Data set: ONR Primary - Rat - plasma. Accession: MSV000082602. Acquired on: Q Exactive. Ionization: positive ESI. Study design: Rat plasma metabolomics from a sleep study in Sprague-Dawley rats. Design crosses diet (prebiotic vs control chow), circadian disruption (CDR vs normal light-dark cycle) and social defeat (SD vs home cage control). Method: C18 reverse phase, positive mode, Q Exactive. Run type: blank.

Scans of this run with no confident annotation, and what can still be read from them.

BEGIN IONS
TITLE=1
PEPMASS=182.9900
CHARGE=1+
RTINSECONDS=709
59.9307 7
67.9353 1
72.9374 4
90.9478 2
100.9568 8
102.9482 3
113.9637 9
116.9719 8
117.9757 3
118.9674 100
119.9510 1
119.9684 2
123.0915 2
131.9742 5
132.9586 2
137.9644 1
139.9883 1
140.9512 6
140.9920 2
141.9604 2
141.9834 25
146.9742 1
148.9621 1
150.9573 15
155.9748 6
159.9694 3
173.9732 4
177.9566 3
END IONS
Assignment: Reads as inorganic or metal-containing ion. Estimated probability 0.80.

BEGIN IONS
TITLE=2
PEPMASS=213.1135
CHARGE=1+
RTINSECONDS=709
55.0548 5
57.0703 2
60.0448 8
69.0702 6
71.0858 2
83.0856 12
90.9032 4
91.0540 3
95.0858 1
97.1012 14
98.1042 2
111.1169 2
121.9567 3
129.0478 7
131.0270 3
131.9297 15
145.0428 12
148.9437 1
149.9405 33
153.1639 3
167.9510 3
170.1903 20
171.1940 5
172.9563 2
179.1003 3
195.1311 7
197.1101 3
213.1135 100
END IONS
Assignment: Reads as inorganic or metal-containing ion. A better scan would help confirm this. Estimated probability 0.78.

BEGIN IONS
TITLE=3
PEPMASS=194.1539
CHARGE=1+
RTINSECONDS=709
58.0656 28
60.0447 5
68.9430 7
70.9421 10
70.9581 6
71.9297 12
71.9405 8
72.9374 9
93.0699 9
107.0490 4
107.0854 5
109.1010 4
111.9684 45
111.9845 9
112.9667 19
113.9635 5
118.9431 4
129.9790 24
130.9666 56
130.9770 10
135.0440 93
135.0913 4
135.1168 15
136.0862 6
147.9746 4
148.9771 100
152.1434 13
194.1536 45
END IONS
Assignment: Ion formula probably C12H20NO+. A better scan would help confirm this. Some main peaks are unassigned, so the spectrum may be mixed.

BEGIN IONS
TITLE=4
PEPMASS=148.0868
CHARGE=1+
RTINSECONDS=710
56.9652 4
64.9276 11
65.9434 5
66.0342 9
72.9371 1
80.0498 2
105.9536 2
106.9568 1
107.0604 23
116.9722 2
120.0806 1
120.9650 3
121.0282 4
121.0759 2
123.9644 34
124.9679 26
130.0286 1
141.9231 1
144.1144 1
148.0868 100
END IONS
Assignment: Ion formula probably C8H10N3+.

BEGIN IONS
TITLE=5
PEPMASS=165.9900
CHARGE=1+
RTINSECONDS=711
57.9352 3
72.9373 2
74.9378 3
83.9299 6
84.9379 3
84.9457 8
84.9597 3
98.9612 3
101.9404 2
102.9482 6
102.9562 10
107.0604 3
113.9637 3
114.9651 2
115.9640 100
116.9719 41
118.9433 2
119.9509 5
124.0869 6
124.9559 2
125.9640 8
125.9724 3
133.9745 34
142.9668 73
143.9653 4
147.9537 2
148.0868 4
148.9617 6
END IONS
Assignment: Reads as inorganic or metal-containing ion. Estimated probability 0.80.

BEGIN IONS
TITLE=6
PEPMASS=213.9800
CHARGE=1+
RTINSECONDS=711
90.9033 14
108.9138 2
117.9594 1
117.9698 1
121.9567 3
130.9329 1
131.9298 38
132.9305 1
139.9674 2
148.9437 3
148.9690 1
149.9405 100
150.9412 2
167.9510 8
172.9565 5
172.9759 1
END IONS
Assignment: Reads as inorganic or metal-containing ion. Estimated probability 0.80.

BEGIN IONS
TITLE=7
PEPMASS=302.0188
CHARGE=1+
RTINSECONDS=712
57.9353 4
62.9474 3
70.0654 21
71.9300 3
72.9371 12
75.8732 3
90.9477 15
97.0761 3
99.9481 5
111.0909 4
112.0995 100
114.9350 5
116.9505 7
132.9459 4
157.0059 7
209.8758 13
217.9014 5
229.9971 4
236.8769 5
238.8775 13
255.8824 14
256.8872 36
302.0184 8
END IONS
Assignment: Reads as inorganic or metal-containing ion. A better scan would help confirm this. Estimated probability 0.78.

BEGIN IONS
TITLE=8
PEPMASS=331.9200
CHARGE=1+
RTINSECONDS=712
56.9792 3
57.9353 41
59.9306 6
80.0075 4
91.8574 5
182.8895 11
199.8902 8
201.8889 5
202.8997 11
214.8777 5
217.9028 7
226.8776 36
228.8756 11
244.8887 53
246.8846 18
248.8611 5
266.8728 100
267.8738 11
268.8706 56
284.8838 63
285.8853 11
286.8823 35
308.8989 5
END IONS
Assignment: Reads as inorganic or metal-containing ion. Estimated probability 0.80.

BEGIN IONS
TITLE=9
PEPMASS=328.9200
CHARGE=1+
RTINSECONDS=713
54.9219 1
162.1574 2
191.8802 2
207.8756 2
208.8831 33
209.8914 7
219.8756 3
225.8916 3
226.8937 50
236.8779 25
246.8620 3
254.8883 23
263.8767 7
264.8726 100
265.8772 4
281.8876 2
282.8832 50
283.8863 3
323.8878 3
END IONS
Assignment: Reads as inorganic or metal-containing ion. Estimated probability 0.80.

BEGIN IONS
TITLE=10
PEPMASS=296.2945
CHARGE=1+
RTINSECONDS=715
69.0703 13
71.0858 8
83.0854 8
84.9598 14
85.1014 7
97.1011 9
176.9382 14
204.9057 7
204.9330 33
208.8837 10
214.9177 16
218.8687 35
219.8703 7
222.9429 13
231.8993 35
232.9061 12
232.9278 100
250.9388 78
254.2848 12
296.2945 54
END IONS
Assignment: Reads as inorganic or metal-containing ion. Estimated probability 0.80.

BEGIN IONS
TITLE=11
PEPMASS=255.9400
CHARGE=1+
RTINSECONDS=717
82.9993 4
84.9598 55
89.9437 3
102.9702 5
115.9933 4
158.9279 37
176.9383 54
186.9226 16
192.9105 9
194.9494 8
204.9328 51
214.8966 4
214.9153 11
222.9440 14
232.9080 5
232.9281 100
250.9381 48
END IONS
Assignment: Reads as inorganic or metal-containing ion. Estimated probability 0.80.

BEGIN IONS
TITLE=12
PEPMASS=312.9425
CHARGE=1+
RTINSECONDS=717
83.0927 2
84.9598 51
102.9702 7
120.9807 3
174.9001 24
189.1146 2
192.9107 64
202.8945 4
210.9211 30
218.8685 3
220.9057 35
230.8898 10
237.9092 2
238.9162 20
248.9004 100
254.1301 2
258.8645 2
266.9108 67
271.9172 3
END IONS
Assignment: Reads as inorganic or metal-containing ion. Estimated probability 0.80.

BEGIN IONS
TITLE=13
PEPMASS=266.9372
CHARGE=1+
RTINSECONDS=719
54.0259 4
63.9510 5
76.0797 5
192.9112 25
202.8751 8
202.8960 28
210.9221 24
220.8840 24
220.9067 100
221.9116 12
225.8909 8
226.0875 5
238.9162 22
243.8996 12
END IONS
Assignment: Reads as inorganic or metal-containing ion. Estimated probability 0.80.

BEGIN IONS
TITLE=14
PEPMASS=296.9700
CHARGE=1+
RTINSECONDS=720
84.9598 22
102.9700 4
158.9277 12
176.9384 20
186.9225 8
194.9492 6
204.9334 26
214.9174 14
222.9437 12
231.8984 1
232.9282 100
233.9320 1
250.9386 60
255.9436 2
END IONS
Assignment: Reads as inorganic or metal-containing ion. Estimated probability 0.80.

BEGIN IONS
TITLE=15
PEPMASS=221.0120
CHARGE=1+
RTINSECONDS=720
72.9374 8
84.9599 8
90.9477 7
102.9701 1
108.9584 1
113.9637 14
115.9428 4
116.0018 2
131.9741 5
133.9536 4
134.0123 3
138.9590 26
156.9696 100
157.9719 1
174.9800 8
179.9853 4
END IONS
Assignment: Reads as inorganic or metal-containing ion. Estimated probability 0.80.
